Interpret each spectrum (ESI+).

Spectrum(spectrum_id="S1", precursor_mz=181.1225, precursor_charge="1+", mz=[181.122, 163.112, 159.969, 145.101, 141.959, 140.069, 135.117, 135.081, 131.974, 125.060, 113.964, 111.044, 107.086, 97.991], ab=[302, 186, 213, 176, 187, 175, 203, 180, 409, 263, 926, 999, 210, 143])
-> Ion C11H17O2+, likely [M+H]+ of C11H16O2; structure open. (p = 0.76). Observed at 4.0 min.
Annotated peaks: m/z 181.122 C11H17O2+ precursor; m/z 163.112 C11H15O+ loss of H2O; m/z 145.101 C11H13+ loss of 2 H2O; m/z 135.117 C10H15+ loss of CH2O2; m/z 135.081 C9H11O+ loss of C2H6O; m/z 125.060 C7H9O2+ loss of C4H8; m/z 111.044 C6H7O2+ loss of C5H10; m/z 107.086 C8H11+ loss of C3H6O2

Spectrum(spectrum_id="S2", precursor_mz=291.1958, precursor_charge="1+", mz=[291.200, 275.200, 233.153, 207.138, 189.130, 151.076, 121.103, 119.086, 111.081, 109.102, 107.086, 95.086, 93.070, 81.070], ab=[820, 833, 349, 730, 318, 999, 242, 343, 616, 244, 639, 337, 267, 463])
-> Tentative formulas, best first: C18H27O3+ 0.87. If C18H27O3+: assigned ions: 233.153 C15H21O2+, 207.138 C13H19O2+, 151.076 C9H11O2+, 119.086 C9H11+, 111.081 C7H11O+, 107.086 C8H11+, 95.086 C7H11+, 93.070 C7H9+, 81.070 C6H9+. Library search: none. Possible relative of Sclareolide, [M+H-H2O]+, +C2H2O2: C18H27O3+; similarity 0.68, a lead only. Observed at 4.1 min.

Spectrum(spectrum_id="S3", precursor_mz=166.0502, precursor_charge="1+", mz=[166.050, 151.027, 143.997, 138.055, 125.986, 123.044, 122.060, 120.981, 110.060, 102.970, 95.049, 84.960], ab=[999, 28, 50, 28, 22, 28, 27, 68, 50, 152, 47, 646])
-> Likely calcium adduct ion: CaC2H12N3O3+. (p = 0.59). Observed at 4.3 min.

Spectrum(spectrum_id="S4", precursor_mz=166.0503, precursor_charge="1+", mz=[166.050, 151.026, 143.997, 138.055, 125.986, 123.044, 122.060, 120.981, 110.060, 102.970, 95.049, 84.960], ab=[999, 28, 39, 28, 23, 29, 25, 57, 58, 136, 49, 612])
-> Likely calcium adduct ion: CaC2H12N3O3+. (p = 0.59). Observed at 4.1 min.

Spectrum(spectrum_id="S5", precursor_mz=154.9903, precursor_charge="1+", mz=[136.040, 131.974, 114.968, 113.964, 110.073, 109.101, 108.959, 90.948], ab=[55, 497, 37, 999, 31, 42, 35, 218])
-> Likely inorganic or metal-containing ion. (p = 0.80). Observed at 4.0 min.

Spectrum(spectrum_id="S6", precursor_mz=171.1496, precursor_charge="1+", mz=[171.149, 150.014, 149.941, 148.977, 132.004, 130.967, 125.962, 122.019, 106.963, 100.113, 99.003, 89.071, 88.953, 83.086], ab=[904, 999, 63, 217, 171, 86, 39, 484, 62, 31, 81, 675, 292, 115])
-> Ion formula probably C9H19N2O+. May be an in-source fragment. Much of the strong signal is not assigned to this ion. Observed at 4.1 min.

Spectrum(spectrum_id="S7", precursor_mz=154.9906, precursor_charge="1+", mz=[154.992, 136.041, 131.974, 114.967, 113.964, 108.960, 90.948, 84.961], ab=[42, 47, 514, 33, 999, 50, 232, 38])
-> Likely inorganic or metal-containing ion. (p = 0.80). Observed at 4.1 min.

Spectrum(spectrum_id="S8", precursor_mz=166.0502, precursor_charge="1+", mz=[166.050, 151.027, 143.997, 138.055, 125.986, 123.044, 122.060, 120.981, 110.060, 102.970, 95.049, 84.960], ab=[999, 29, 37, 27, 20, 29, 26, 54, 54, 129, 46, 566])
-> Likely calcium adduct ion: CaC2H12N3O3+. (p = 0.59). Observed at 3.9 min.

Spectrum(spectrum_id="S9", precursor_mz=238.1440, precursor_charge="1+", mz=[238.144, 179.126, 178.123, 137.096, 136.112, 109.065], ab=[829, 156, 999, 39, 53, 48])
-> Ion C13H20NO3+, likely [M+H]+ of C13H19NO3; structure open. (p = 0.84). Observed at 4.1 min.
Annotated peaks: m/z 238.144 C13H20NO3+ precursor; m/z 178.123 C11H16NO+ loss of C2H4O2; m/z 136.112 C9H14N+; m/z 109.065 C7H9O+

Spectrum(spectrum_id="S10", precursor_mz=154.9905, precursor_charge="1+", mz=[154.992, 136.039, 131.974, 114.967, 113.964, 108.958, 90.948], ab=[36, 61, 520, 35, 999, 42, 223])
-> Likely inorganic or metal-containing ion. (p = 0.80). Observed at 4.3 min.

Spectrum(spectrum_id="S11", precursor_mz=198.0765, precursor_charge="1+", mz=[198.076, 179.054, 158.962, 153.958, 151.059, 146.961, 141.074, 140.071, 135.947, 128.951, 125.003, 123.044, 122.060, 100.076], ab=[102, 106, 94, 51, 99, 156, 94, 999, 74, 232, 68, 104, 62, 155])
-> Ion formula probably C9H12NO4+. (p = 0.60). Observed at 4.2 min.
Annotated peaks: m/z 198.076 C9H12NO4+ precursor; m/z 140.071 C7H10NO2+ loss of C2H2O2; m/z 123.044 C7H7O2+ loss of C2H5NO2; m/z 122.060 C7H8NO+ loss of C2H4O3; m/z 100.076 C5H10NO+ loss of C4H2O3

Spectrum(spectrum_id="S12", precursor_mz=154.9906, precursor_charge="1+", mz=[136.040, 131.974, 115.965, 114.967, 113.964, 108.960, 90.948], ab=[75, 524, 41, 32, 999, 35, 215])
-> Likely inorganic or metal-containing ion. (p = 0.80). Observed at 4.4 min.

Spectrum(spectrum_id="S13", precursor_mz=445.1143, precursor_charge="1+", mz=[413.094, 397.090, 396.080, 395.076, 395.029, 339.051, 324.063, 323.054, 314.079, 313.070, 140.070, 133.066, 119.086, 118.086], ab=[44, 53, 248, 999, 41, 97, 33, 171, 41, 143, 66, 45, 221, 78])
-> Ion formula probably C22H21O10+. (p = 0.68). Observed at 4.0 min.
Annotated peaks: m/z 395.076 C21H15O8+ loss of CH6O2; m/z 339.051 C18H11O7+; m/z 323.054 C18H11O6+; m/z 313.070 C17H13O6+; m/z 119.086 C9H11+

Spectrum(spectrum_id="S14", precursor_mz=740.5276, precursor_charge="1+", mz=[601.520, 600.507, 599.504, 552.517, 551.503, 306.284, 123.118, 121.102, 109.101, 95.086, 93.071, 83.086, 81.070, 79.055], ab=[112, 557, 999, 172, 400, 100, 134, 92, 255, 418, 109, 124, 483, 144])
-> Ion formula probably C37H70N7O8+. The call may need more than this one scan. (p = 0.51). Observed at 4.2 min.
Annotated peaks: m/z 600.507 C32H66N5O5+; m/z 121.102 C9H13+; m/z 109.101 C8H13+; m/z 95.086 C7H11+; m/z 83.086 C6H11+; m/z 81.070 C6H9+; m/z 79.055 C6H7+

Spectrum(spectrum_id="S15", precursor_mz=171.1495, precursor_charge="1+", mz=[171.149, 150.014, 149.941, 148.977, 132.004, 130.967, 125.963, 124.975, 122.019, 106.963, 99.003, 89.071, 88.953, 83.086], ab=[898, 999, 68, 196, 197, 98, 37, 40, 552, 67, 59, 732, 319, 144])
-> Ion formula probably C9H19N2O+. The call may need more than this one scan. Much of the strong signal is not assigned to this ion. Observed at 4.0 min.

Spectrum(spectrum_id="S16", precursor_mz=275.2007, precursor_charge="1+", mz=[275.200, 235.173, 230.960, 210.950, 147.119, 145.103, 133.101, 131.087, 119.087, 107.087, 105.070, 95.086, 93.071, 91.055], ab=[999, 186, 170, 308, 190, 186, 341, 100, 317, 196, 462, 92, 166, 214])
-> Ion formula C18H27O2+; adduct and structure open. A better scan would help confirm this. Observed at 4.2 min.

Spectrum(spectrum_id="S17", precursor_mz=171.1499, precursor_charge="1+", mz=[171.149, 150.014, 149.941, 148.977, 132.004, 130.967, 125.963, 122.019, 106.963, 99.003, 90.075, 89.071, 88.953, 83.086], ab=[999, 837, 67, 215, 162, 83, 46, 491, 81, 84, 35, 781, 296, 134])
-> Low-mass fragments fit 89.071 C3H9N2O+, 83.086 C6H11+. No confident formula. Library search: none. Observed at 4.3 min.

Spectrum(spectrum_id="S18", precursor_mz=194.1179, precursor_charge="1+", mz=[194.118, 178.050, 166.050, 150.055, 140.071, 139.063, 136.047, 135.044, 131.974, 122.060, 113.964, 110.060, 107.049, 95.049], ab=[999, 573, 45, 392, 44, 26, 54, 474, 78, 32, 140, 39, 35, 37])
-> Ion C11H16NO2+, likely [M+H]+ of C11H15NO2; structure open. (p = 0.73). Observed at 4.2 min.
Annotated peaks: m/z 194.118 C11H16NO2+ precursor; m/z 150.055 C8H8NO2+ loss of C3H8; m/z 140.071 C7H10NO2+ loss of C4H6; m/z 135.044 C8H7O2+ loss of C3H9N; m/z 122.060 C7H8NO+ loss of C4H8O; m/z 110.060 C6H8NO+ loss of C5H8O; m/z 107.049 C7H7O+ loss of C4H9NO; m/z 95.049 C6H7O+ loss of C5H9NO

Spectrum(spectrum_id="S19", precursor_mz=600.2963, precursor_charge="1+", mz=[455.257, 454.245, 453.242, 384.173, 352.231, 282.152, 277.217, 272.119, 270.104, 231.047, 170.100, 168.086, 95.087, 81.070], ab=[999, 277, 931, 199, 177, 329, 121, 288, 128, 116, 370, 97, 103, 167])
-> Ion formula probably C25H42N7O10+. The call may need more than this one scan. (p = 0.54). Observed at 4.0 min.
Annotated peaks: m/z 384.173 C12H26N5O9+; m/z 352.231 C12H30N7O5+; m/z 282.152 C7H20N7O5+; m/z 277.217 C18H29O2+; m/z 272.119 C18H14N3+; m/z 270.104 C6H16N5O7+; m/z 168.086 C5H14NO5+; m/z 81.070 C6H9+

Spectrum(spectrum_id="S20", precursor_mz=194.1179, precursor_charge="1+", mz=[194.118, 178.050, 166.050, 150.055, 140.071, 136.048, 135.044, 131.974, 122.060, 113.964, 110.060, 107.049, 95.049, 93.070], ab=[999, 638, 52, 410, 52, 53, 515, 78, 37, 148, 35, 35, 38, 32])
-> Ion C11H16NO2+, likely [M+H]+ of C11H15NO2; structure open. (p = 0.72). Observed at 4.3 min.
Annotated peaks: m/z 194.118 C11H16NO2+ precursor; m/z 150.055 C8H8NO2+ loss of C3H8; m/z 140.071 C7H10NO2+ loss of C4H6; m/z 135.044 C8H7O2+ loss of C3H9N; m/z 122.060 C7H8NO+ loss of C4H8O; m/z 110.060 C6H8NO+ loss of C5H8O; m/z 107.049 C7H7O+ loss of C4H9NO; m/z 95.049 C6H7O+ loss of C5H9NO; m/z 93.070 C7H9+

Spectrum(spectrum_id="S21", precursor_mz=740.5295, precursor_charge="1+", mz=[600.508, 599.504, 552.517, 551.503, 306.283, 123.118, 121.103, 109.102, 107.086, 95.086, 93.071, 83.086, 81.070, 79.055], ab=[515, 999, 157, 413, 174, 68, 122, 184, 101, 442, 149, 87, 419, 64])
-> Low-mass fragments fit 107.086 C8H11+, 95.086 C7H11+, 83.086 C6H11+, 81.070 C6H9+, 79.055 C6H7+. No confident formula. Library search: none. Observed at 4.3 min.

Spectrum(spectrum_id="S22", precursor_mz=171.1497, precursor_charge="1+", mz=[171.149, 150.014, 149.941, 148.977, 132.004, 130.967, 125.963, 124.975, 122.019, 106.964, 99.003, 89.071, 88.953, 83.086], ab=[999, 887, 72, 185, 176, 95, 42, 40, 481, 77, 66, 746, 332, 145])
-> Ion formula probably C9H19N2O+. The call may need more than this one scan. Much of the strong signal is not assigned to this ion. Observed at 4.2 min.

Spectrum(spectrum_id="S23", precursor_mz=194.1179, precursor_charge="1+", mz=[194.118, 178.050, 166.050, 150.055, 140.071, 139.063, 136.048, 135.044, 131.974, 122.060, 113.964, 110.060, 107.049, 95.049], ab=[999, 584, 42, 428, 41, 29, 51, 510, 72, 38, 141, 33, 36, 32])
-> Ion C11H16NO2+, likely [M+H]+ of C11H15NO2; structure open. (p = 0.73). Observed at 4.4 min.
Annotated peaks: m/z 194.118 C11H16NO2+ precursor; m/z 150.055 C8H8NO2+ loss of C3H8; m/z 140.071 C7H10NO2+ loss of C4H6; m/z 135.044 C8H7O2+ loss of C3H9N; m/z 122.060 C7H8NO+ loss of C4H8O; m/z 110.060 C6H8NO+ loss of C5H8O; m/z 107.049 C7H7O+ loss of C4H9NO; m/z 95.049 C6H7O+ loss of C5H9NO

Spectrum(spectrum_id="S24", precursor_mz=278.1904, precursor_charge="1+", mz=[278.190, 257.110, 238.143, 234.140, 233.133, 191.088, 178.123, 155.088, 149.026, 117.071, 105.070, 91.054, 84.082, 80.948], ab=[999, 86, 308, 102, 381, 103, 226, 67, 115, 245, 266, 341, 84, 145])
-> Ion formula C20H24N+; adduct and structure open. Observed at 4.0 min.

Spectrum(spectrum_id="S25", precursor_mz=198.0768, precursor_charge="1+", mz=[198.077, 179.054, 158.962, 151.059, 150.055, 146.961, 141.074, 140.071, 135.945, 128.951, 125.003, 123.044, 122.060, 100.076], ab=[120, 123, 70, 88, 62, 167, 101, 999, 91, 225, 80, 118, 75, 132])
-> Ion formula probably C9H12NO4+. (p = 0.60). Observed at 4.1 min.
Annotated peaks: m/z 198.077 C9H12NO4+ precursor; m/z 150.055 C8H8NO2+ loss of CH4O2; m/z 140.071 C7H10NO2+ loss of C2H2O2; m/z 123.044 C7H7O2+ loss of C2H5NO2; m/z 122.060 C7H8NO+ loss of C2H4O3; m/z 100.076 C5H10NO+ loss of C4H2O3

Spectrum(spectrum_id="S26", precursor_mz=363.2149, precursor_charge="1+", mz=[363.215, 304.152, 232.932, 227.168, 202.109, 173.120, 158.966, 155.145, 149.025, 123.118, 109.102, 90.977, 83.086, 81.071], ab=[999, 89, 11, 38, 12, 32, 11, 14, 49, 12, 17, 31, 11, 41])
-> Low-mass fragments fit 83.086 C6H11+. No confident formula. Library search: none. Observed at 4.4 min.

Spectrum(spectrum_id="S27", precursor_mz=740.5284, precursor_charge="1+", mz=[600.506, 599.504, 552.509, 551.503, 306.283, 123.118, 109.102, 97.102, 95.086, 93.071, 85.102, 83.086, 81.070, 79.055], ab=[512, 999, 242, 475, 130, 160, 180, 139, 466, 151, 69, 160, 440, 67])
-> Low-mass fragments fit 95.086 C7H11+, 81.070 C6H9+, 79.055 C6H7+. No confident formula. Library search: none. Observed at 4.0 min.

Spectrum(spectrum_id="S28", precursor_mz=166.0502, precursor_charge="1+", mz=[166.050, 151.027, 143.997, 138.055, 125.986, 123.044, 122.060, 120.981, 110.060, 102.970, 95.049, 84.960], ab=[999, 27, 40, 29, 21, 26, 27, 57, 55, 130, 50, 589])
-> Likely calcium adduct ion: CaC2H12N3O3+. (p = 0.59). Observed at 4.0 min.

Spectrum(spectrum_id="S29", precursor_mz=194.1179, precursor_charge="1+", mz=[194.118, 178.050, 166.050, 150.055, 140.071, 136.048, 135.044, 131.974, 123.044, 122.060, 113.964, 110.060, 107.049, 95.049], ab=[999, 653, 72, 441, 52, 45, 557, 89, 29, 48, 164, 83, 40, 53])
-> Ion C11H16NO2+, likely [M+H]+ of C11H15NO2; structure open. (p = 0.73). Observed at 4.0 min.
Annotated peaks: m/z 194.118 C11H16NO2+ precursor; m/z 150.055 C8H8NO2+ loss of C3H8; m/z 140.071 C7H10NO2+ loss of C4H6; m/z 135.044 C8H7O2+ loss of C3H9N; m/z 123.044 C7H7O2+ loss of C4H9N; m/z 122.060 C7H8NO+ loss of C4H8O; m/z 110.060 C6H8NO+ loss of C5H8O; m/z 107.049 C7H7O+ loss of C4H9NO; m/z 95.049 C6H7O+ loss of C5H9NO

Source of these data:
Sample origin: Zea mays
Mass spectrometer: Q-Exactive
Preparation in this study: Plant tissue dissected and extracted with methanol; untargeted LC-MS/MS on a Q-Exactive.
Treatment: untreated control
Material: corn plant tissue
Extract: methanol
Data set: Corn-Bacillus Interaction V
Keywords: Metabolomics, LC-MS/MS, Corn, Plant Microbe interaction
